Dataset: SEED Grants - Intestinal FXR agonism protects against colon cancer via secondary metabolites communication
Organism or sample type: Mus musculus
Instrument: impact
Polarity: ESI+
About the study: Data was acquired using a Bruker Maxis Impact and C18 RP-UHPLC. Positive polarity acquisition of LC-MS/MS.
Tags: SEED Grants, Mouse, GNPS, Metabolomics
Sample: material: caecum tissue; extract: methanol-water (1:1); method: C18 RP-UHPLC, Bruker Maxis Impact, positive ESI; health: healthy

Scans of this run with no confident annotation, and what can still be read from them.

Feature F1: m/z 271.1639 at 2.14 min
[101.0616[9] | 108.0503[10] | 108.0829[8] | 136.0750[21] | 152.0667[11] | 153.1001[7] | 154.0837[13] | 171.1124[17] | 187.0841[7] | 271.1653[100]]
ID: Formula candidates: C13H23N2O4+ 0.11.

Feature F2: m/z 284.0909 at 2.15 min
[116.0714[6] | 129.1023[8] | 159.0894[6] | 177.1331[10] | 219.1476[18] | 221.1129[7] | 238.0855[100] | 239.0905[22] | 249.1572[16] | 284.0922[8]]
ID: Best ion formula, uncertain: C16H14NO4+. Estimated probability 0.52.
Annotated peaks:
  238.0855 = C15H12NO2+
  284.0922 = C16H14NO4+ (precursor)

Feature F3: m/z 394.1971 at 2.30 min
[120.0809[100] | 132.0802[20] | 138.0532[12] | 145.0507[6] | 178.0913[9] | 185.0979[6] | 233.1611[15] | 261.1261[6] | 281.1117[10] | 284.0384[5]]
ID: Likely formula C19H27N3O6 ([M+H]+, ion C19H28N3O6+). A better scan would help confirm this. Estimated probability 0.86.
Structure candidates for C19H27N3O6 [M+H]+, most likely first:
  0.14 Leu-Phe-Asp, CC(C)CC(N)C(=O)NC(Cc1ccccc1)C(=O)NC(CC(=O)O)C(=O)O
  0.04 Ile-Phe-Asp, CCC(C)C(N)C(=O)NC(Cc1ccccc1)C(=O)NC(CC(=O)O)C(=O)O
  0.82 something else
Annotated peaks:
  120.0809 = C8H10N+
  132.0802 = C9H10N+
  138.0532 = C7H8NO2+
  145.0507 = C6H9O4+
  281.1117 = C13H17N2O5+

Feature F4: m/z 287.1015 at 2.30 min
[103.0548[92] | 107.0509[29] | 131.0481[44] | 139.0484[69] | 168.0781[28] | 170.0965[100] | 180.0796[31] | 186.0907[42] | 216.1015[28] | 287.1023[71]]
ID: Likely formula C15H14N2O4 ([M+H]+, ion C15H15N2O4+). A better scan would help confirm this. Estimated probability 0.77.
Annotated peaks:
  103.0548 = C8H7+
  131.0481 = C9H7O+
  139.0484 = C6H7N2O2+
  170.0965 = C12H12N+
  180.0796 = C13H10N+
  186.0907 = C12H12NO+
  216.1015 = C13H14NO2+
  287.1023 = C15H15N2O4+ (precursor)

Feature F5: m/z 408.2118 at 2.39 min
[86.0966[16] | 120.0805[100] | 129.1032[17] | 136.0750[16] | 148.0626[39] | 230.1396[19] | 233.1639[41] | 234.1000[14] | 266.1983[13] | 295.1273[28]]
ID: Low-mass fragments fit 86.0966 C5H12N+. Formula candidates: C20H30N3O6+ 0.08.

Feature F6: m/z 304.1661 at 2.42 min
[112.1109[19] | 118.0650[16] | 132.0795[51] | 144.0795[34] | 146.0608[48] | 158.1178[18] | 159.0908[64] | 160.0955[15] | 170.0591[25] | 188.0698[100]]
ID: [M+H]+ of C16H21N3O3; a weak lead is Val-trp, CC(C)C(N)C(=O)NC(Cc1c[nH]c2ccccc12)C(=O)O or something close to it. Estimated probability 0.59.
Structure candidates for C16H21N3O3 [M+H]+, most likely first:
  0.59 Val-trp, CC(C)C(N)C(=O)NC(Cc1c[nH]c2ccccc12)C(=O)O
  0.07 2-(2-aminopentanoylamino)-3-(1H-indol-3-yl)propanoic acid, CCCC(N)C(=O)NC(Cc1c[nH]c2ccccc12)C(=O)O
  0.04 tryptophylvaline, CC(C)C(NC(=O)C(N)Cc1c[nH]c2ccccc12)C(=O)O
  0.30 something else
Annotated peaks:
  112.1109 = C7H14N+
  118.0650 = C8H8N+
  132.0795 = C9H10N+
  144.0795 = C10H10N+
  146.0608 = C9H8NO+
  158.1178 = C8H16NO2+
  159.0908 = C10H11N2+
  170.0591 = C11H8NO+
  188.0698 = C11H10NO2+

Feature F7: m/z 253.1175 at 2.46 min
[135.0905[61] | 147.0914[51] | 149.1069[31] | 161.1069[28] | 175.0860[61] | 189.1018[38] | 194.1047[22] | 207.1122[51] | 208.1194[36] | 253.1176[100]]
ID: Tentatively 3-ethyl-2,5-pyrazinedipropanoic acid, CCc1nc(CCC(=O)O)cnc1CCC(=O)O (C12H16N2O4, [M+H]+). Estimated probability 0.56.
Structure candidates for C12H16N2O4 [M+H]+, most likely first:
  0.56 3-ethyl-2,5-pyrazinedipropanoic acid, CCc1nc(CCC(=O)O)cnc1CCC(=O)O
  0.11 Cc1nc(CCC(=O)O)c(C)nc1CCC(=O)O
  0.33 something else
Annotated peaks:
  135.0905 = C8H11N2+
  147.0914 = C9H11N2+
  149.1069 = C9H13N2+
  161.1069 = C10H13N2+
  175.0860 = C10H11N2O+
  189.1018 = C11H13N2O+
  207.1122 = C11H15N2O2+
  253.1176 = C12H17N2O4+ (precursor)

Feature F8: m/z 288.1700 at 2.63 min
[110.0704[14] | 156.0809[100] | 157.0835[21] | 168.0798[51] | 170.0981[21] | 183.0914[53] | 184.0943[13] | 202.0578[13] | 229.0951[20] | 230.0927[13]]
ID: Likely formula C16H21N3O2 ([M+H]+, ion C16H22N3O2+). A better scan would help confirm this. Estimated probability 0.73.
Annotated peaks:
  110.0704 = C5H8N3+
  156.0809 = C11H10N+
  168.0798 = C12H10N+
  183.0914 = C12H11N2+
  229.0951 = C13H13N2O2+
  230.0927 = C12H12N3O2+

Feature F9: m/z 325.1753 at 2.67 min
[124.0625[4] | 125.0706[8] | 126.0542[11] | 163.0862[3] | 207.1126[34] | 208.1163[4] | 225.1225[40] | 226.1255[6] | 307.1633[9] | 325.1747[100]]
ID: Likely formula C16H24N2O5 ([M+H]+, ion C16H25N2O5+). A better scan would help confirm this. Estimated probability 0.72.
Annotated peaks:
  125.0706 = C6H9N2O+
  126.0542 = C6H8NO2+
  163.0862 = C9H11N2O+
  207.1126 = C11H15N2O2+
  225.1225 = C11H17N2O3+
  307.1633 = C16H23N2O4+
  325.1747 = C16H25N2O5+ (precursor)

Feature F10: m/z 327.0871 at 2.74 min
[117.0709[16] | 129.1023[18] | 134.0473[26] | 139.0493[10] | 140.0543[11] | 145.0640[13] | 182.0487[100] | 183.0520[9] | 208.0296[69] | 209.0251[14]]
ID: [M+H]+ of C11H14N6O4S; a weak lead is CSc1nc(NC(=O)NC(C(=O)O)C(C)O)c2[nH]cnc2n1 or something close to it. Estimated probability 0.50.
Structure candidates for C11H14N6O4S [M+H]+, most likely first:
  0.40 CSc1nc(NC(=O)NC(C(=O)O)C(C)O)c2[nH]cnc2n1
  0.60 something else
Annotated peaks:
  139.0493 = C6H7N2O2+

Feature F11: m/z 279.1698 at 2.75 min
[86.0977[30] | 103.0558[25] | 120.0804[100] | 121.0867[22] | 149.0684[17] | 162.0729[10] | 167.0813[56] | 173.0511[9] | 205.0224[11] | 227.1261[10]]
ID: Likely formula C15H22N2O3 ([M+H]+, ion C15H23N2O3+). Estimated probability 0.82.
Annotated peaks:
  86.0977 = C5H12N+
  120.0804 = C8H10N+
  167.0813 = C8H11N2O2+

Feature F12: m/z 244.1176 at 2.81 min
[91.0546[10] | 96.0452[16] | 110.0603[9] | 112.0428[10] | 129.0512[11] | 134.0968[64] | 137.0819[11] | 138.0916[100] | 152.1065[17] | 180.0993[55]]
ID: Likely formula C11H17NO5 ([M+H]+, ion C11H18NO5+). Estimated probability 0.85.
Annotated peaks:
  91.0546 = C7H7+
  96.0452 = C5H6NO+
  110.0603 = C6H8NO+
  134.0968 = C9H12N+
  137.0819 = C5H13O4+
  138.0916 = C8H12NO+
  152.1065 = C9H14NO+

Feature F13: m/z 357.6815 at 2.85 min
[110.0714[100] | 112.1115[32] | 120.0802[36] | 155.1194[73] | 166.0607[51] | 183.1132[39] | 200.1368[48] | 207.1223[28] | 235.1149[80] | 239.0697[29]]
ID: Low-mass fragments fit 112.1115 C7H14N+.

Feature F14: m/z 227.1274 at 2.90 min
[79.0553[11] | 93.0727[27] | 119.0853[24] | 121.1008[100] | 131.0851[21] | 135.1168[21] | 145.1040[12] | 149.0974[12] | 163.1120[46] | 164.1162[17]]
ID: Likely formula C12H18O4 ([M+H]+, ion C12H19O4+). Estimated probability 0.89.
Structure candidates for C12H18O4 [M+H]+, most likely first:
  0.16 12-hydroxyjasmonic acid, O=C(O)CC1CCC(=O)C1CC=CCCO
  0.10 5-[4-(5-oxooxolan-2-yl)butyl]oxolan-2-one, O=C1CCC(CCCCC2CCC(=O)O2)O1
  0.03 3-(2-oxo-1-oxaspiro[4.5]decan-4-yl)propanoic acid, O=C(O)CCC1CC(=O)OC12CCCCC2
  0.71 something else
Annotated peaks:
  79.0553 = C6H7+
  119.0853 = C9H11+
  121.1008 = C9H13+
  131.0851 = C10H11+
  135.1168 = C10H15+
  149.0974 = C10H13O+
  163.1120 = C11H15O+

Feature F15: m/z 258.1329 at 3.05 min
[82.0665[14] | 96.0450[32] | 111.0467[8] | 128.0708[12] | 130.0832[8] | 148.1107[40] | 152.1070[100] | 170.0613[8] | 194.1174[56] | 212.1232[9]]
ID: Likely formula C12H19NO5 ([M+H]+, ion C12H20NO5+). Estimated probability 0.70.
Annotated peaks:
  82.0665 = C5H8N+
  96.0450 = C5H6NO+
  128.0708 = C6H10NO2+
  148.1107 = C10H14N+
  152.1070 = C9H14NO+
  170.0613 = C11H8NO+
  194.1174 = C11H16NO2+

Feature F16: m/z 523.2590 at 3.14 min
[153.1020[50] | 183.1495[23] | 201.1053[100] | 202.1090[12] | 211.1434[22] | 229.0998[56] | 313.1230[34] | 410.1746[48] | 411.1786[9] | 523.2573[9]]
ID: Best ion formula, uncertain: C25H39N4O6S+. A better scan would help confirm this. Estimated probability 0.74.
Annotated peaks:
  153.1020 = C8H13N2O+
  183.1495 = C10H19N2O+
  201.1053 = C9H17N2OS+
  211.1434 = C11H19N2O2+
  523.2573 = C25H39N4O6S+ (precursor)

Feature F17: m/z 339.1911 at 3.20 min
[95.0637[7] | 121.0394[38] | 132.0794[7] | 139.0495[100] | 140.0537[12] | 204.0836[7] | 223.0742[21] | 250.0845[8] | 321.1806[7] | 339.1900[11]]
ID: Best ion formula, uncertain: C20H28NaO3+. This spectrum alone may not be enough to confirm it. Estimated probability 0.54.
Structure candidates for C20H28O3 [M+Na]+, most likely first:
  0.08 CC(C)(O)c1ccc2c(c1)CCC1C(C)(C(=O)O)CCCC21C
  0.05 Pisiferic acid, CC(C)c1cc2c(cc1O)C1(C(=O)O)CCCC(C)(C)C1CC2
  0.87 something else
Annotated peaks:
  223.0742 = C13H12NaO2+
  321.1806 = C20H26NaO2+
  339.1900 = C20H28NaO3+ (precursor)

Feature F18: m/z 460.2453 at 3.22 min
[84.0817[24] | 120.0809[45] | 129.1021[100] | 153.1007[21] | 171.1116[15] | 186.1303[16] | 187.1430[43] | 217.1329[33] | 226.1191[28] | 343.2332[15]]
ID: Low-mass fragments fit 84.0817 C5H10N+. Formula candidates: C21H38N3O6S+ 0.11.

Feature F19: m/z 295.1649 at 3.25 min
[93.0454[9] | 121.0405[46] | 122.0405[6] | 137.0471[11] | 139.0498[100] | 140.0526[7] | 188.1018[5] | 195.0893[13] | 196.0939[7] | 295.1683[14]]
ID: Best ion formula, uncertain: C15H23N2O4+. A better scan would help confirm this. Estimated probability 0.73.
Annotated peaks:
  93.0454 = C5H5N2+
  121.0405 = C6H5N2O+
  139.0498 = C6H7N2O2+
  195.0893 = C13H11N2+
  196.0939 = C10H14NO3+

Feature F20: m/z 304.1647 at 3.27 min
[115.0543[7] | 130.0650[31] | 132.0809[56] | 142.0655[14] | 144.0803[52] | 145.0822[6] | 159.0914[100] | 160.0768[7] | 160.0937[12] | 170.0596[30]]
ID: [M+H]+ of C16H21N3O3; a weak lead is tryptophylvaline, CC(C)C(NC(=O)C(N)Cc1c[nH]c2ccccc12)C(=O)O or something close to it. Estimated probability 0.52.
Structure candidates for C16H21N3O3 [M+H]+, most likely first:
  0.42 tryptophylvaline, CC(C)C(NC(=O)C(N)Cc1c[nH]c2ccccc12)C(=O)O
  0.58 something else
Annotated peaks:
  115.0543 = C9H7+
  130.0650 = C9H8N+
  132.0809 = C9H10N+
  142.0655 = C10H8N+
  144.0803 = C10H10N+
  159.0914 = C10H11N2+
  160.0768 = C10H10NO+
  170.0596 = C11H8NO+

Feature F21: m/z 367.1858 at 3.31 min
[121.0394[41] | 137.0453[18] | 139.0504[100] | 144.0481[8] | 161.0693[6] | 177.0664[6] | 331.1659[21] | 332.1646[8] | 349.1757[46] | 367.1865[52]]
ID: Precursor loses H2O to 349.1757, 2 H2O to 331.1659. Formula candidates: C18H27N2O6+ 0.35; C15H31N2O6S+ 0.17.

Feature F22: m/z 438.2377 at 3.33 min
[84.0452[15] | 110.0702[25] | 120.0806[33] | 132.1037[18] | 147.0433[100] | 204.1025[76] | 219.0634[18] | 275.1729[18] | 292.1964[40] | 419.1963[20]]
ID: Tentatively Dicoumaroyl Spermidine, O=C(C=Cc1ccc(O)cc1)NCCCCNCCCNC(=O)C=Cc1ccc(O)cc1 (C25H31N3O4, [M+H]+). Estimated probability 0.67.
Structure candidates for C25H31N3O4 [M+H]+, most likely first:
  0.67 Dicoumaroyl Spermidine, O=C(C=Cc1ccc(O)cc1)NCCCCNCCCNC(=O)C=Cc1ccc(O)cc1
  0.03 O=C1CC(c2ccc(O)cc2)NCCCN(C(=O)C=Cc2ccc(O)cc2)CCCCN1
  0.30 something else
Annotated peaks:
  84.0452 = C4H6NO+
  110.0702 = C5H8N3+
  120.0806 = C8H10N+
  147.0433 = C9H7O2+
  204.1025 = C12H14NO2+
  219.0634 = C12H11O4+
  275.1729 = C16H23N2O2+

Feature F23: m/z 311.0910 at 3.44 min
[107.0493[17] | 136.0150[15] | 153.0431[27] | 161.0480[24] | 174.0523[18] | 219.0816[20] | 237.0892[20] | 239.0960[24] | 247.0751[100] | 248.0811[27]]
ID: Best ion formula, uncertain: C18H15O5+. Estimated probability 0.80.
Annotated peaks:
  107.0493 = C7H7O+
  219.0816 = C16H11O+
  237.0892 = C16H13O2+
  247.0751 = C17H11O2+

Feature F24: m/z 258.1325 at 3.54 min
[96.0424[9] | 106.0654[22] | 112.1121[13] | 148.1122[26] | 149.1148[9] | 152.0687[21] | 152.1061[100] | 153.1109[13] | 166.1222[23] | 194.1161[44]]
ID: Likely formula C12H19NO5 ([M+H]+, ion C12H20NO5+). Estimated probability 0.82.
Annotated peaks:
  96.0424 = C5H6NO+
  106.0654 = C7H8N+
  112.1121 = C7H14N+
  148.1122 = C10H14N+
  152.0687 = C8H10NO2+
  152.1061 = C9H14NO+
  166.1222 = C10H16NO+
  194.1161 = C11H16NO2+

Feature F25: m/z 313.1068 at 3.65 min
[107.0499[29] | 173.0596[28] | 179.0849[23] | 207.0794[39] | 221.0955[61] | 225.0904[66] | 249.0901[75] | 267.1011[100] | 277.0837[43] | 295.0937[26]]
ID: Precursor loses CH2O2 to 267.1011, CH2O2 + H2O to 249.0901.

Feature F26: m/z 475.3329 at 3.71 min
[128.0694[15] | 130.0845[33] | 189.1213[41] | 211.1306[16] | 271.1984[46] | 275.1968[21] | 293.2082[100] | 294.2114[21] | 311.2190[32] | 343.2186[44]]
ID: Formula candidates: C24H47N2O7+ 0.35.

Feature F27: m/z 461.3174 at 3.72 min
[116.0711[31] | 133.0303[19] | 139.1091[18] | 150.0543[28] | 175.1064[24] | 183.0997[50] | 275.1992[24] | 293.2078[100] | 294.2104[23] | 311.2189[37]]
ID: Low-mass fragments fit 116.0711 C5H10NO2+.

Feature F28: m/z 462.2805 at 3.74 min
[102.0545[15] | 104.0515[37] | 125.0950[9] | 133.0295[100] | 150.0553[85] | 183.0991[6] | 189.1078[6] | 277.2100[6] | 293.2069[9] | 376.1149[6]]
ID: Best ion formula, uncertain: C23H44NO6S+. Estimated probability 0.52.
Annotated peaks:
  102.0545 = C4H8NO2+
  104.0515 = C4H10NS+
  125.0950 = C8H13O+
  150.0553 = C8H8NO2+
  183.0991 = C10H15O3+
  293.2069 = C18H29O3+

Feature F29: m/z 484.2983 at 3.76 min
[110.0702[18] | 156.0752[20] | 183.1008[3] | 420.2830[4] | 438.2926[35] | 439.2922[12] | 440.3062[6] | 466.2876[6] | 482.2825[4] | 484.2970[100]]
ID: Best ion formula, uncertain: C24H42N3O7+. Likely class: Carboxylic acids and derivatives. Estimated probability 0.66.
Annotated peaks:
  110.0702 = C5H8N3+
  156.0752 = C6H10N3O2+
  183.1008 = C10H15O3+
  420.2830 = C23H38N3O4+
  438.2926 = C23H40N3O5+
  440.3062 = C23H42N3O5+
  466.2876 = C24H40N3O6+
  484.2970 = C24H42N3O7+ (precursor)

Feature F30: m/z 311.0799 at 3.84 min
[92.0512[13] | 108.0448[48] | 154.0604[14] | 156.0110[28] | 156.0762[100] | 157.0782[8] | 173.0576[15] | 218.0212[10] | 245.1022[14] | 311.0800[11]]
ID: [M+H]+ of C12H14N4O4S, probably Sulfadimethoxine, COc1cc(NS(=O)(=O)c2ccc(N)cc2)nc(OC)n1. Estimated probability 0.78.
Structure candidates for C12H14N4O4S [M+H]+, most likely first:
  0.78 Sulfadimethoxine, COc1cc(NS(=O)(=O)c2ccc(N)cc2)nc(OC)n1
  0.09 sulphamoprine, COc1cc(OC)nc(NS(=O)(=O)c2ccc(N)cc2)n1
  0.05 Sulfadoxine, COc1ncnc(NS(=O)(=O)c2ccc(N)cc2)c1OC
  0.08 something else
Annotated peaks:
  92.0512 = C3H10NS+
  108.0448 = C6H6NO+
  154.0604 = C6H8N3O2+ (*Nc1cc(OC)nc(OC)n1)
  156.0110 = C6H6NO2S+ (*S(=O)(=O)c1ccc(N)cc1)
  156.0762 = C6H10N3O2+ (*Nc1cc(OC)nc(OC)n1)
  245.1022 = C12H13N4O2+
  311.0800 = C12H15N4O4S+ (precursor)

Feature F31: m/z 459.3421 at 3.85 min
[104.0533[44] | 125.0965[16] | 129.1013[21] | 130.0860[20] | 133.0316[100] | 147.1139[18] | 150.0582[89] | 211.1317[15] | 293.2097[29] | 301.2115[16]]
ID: Likely formula C24H46N2O6 ([M+H]+, ion C24H47N2O6+). Much of the strong signal is not assigned to this ion.

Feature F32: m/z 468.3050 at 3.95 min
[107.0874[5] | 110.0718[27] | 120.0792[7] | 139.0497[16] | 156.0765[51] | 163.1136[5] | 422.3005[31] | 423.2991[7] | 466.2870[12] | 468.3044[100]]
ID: Best ion formula, uncertain: C24H42N3O6+. Estimated probability 0.52.
Annotated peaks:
  110.0718 = C5H8N3+
  120.0792 = C8H10N+
  139.0497 = C6H7N2O2+
  156.0765 = C6H10N3O2+
  422.3005 = C23H40N3O4+
  468.3044 = C24H42N3O6+ (precursor)

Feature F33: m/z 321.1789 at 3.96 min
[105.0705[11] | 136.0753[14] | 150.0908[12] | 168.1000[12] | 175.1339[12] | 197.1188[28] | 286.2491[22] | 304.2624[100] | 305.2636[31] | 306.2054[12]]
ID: Best ion formula, uncertain: C17H25N2O4+. A better scan would help confirm this. Much of the strong signal is not assigned to this ion.

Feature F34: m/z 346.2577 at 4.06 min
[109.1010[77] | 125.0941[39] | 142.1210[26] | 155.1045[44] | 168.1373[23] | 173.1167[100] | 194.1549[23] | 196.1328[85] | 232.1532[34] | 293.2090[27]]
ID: Best ion formula, uncertain: C18H36NO5+. Estimated probability 0.79.
Annotated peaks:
  109.1010 = C8H13+
  125.0941 = C8H13O+
  155.1045 = C9H15O2+
  168.1373 = C10H18NO+
  173.1167 = C9H17O3+
  232.1532 = C11H22NO4+
  293.2090 = C18H29O3+
